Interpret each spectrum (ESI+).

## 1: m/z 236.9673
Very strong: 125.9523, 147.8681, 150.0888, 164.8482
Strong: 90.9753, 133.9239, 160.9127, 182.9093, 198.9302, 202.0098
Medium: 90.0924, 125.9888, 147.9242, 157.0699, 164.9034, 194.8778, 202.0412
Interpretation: Reads as inorganic or metal-containing ion. Estimated probability 0.65. Retention 23.3 min.

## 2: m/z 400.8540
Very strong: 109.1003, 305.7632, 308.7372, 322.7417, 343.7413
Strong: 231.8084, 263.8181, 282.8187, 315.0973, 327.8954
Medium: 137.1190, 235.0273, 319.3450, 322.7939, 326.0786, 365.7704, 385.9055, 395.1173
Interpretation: Reads as inorganic or metal-containing ion. Estimated probability 0.65. Retention 23.3 min.

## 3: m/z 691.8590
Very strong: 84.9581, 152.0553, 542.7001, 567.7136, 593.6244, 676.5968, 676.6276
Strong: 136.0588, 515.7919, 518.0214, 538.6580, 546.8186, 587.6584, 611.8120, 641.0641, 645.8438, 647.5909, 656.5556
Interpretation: Reads as inorganic or metal-containing ion. Estimated probability 0.65. Retention 23.3 min.

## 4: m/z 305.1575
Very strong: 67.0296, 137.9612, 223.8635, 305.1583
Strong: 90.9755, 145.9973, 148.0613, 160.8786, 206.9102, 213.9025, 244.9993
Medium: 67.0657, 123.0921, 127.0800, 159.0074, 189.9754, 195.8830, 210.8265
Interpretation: No confident match or formula. Retention 23.4 min.

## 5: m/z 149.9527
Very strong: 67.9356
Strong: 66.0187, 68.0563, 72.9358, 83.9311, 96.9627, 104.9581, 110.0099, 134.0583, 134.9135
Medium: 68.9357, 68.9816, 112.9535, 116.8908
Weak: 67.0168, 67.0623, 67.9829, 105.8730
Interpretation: Reads as inorganic or metal-containing ion. Estimated probability 0.65. Retention 23.7 min.

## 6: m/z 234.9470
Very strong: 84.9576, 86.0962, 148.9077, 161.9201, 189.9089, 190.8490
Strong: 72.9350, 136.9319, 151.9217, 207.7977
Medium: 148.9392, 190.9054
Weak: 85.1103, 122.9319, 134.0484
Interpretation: Reads as inorganic or metal-containing ion. Estimated probability 0.65. Retention 23.8 min.

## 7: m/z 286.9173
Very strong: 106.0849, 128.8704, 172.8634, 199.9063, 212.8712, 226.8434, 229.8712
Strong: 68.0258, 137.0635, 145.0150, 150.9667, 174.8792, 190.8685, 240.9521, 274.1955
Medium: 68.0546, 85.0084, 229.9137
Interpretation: Reads as inorganic or metal-containing ion. Estimated probability 0.65. Retention 23.9 min.

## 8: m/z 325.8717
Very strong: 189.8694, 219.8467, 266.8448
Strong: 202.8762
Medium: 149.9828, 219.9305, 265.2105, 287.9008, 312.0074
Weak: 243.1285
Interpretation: Reads as inorganic or metal-containing ion. Estimated probability 0.65. Retention 23.9 min.

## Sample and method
Organism: Homo sapiens
MS platform: 6540 Q-TOF LC/MS
Study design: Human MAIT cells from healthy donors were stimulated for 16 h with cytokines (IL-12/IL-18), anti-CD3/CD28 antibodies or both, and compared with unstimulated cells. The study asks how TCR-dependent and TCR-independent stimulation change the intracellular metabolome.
Time: 16 h
Treatment: IL-12/IL-18 cytokines
Material: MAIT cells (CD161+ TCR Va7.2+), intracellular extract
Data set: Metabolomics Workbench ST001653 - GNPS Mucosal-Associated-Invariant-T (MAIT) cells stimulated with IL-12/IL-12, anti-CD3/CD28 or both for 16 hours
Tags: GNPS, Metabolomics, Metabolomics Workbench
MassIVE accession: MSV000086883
